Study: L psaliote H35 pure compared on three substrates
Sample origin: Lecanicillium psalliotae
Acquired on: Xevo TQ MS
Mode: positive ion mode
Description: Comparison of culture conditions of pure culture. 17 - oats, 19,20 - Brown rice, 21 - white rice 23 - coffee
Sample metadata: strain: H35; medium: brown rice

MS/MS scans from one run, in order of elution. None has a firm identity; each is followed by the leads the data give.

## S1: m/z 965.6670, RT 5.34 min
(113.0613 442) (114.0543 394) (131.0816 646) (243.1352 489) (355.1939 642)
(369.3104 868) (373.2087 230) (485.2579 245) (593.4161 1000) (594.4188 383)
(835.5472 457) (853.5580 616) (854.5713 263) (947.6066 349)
Small ions: 131.0816 C5H11N2O2+. No confident formula. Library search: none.

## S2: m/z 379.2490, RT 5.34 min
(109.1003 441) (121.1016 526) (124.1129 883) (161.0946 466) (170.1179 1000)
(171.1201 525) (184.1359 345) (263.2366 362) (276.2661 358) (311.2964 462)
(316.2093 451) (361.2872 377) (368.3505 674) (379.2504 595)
Best ion formula, uncertain: C22H35O5+.

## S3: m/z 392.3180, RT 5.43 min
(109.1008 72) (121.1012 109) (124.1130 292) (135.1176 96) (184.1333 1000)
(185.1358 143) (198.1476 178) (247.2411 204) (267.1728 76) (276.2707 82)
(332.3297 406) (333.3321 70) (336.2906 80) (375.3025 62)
Best ion formula, uncertain: C24H42NO3+. Estimated probability 0.69.
Annotated peaks: m/z 109.1008 C8H13+; m/z 121.1012 C9H13+; m/z 124.1130 C8H14N+; m/z 135.1176 C10H15+; m/z 184.1333 C10H18NO2+; m/z 336.2906 C21H38NO2+ (C3H4O lost)

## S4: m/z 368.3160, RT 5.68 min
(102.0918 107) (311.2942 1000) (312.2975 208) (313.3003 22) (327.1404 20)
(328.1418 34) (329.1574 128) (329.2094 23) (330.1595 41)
Candidate ion formulas, none certain: C22H42NO3+ (43% of fragment height). Top candidate: [M+H]+ of C22H41NO3. Assuming C22H42NO3+: peaks explained: 311.2942 C20H39O2+, 102.0918 C5H12NO+. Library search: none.

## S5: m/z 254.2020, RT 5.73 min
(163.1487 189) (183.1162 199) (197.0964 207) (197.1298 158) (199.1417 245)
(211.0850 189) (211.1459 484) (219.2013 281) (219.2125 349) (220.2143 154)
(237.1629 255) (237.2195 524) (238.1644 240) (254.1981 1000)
No confident formula. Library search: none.

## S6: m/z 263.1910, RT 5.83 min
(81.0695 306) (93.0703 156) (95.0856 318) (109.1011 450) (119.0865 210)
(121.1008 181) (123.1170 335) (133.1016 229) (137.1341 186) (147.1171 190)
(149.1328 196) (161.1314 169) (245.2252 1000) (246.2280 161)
No confident formula. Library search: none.

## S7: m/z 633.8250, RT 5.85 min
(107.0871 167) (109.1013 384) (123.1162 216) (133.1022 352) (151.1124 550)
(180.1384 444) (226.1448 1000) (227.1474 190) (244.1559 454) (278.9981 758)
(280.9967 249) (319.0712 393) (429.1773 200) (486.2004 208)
Small ions: 151.1124 C10H15O+, 133.1022 C10H13+, 109.1013 C8H13+. No confident formula. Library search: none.

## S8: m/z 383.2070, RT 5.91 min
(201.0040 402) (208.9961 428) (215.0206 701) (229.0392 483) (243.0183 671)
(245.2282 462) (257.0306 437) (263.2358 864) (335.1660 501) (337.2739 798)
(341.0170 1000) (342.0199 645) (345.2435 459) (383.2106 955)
No confident formula. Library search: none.

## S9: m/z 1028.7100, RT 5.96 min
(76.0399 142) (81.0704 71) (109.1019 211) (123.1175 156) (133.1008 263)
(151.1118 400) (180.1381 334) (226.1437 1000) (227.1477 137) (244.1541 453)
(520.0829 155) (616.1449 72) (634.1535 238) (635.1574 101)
Small ions: 133.1008 C10H13+, 123.1175 C9H15+, 109.1019 C8H13+, 81.0704 C6H9+, 76.0399 C2H6NO2+. No confident formula. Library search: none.

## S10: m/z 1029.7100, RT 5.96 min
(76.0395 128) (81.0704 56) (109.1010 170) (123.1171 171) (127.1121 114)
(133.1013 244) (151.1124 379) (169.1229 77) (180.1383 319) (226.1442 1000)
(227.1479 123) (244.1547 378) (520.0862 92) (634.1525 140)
Small ions: 169.1229 C10H17O2+, 151.1124 C10H15O+, 133.1013 C10H13+, 127.1121 C8H15O+, 123.1171 C9H15+, 109.1010 C8H13+, 81.0704 C6H9+, 76.0395 C2H6NO2+. No confident formula. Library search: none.

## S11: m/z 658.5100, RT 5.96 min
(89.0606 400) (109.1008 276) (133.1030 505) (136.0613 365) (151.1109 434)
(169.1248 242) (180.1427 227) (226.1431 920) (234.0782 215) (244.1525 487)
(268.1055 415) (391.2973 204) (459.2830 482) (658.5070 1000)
Best ion formula, uncertain: C33H72NO11+. A better scan would help confirm this.

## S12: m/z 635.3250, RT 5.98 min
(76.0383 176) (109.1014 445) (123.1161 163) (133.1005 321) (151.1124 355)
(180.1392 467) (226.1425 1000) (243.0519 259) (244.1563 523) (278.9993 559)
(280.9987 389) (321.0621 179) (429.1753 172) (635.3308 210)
Small ions: 151.1124 C10H15O+, 109.1014 C8H13+. No confident formula. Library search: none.

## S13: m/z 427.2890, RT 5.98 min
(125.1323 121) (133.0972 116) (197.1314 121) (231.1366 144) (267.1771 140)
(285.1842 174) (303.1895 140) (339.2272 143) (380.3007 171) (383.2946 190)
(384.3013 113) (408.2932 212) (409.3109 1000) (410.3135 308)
Small ions: 133.0972 C5H13N2O2+, 125.1323 C9H17+. No confident formula. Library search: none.

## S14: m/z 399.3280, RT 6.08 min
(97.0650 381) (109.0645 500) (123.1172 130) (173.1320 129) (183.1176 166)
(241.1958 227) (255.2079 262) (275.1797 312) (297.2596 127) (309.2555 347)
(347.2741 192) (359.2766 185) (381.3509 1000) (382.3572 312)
Small ions: 123.1172 C9H15+, 97.0650 C6H9O+. No confident formula. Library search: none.

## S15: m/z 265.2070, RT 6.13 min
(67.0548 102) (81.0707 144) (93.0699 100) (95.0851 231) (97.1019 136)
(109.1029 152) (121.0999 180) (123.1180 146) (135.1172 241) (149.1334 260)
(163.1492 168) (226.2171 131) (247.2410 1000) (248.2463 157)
No confident formula. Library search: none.
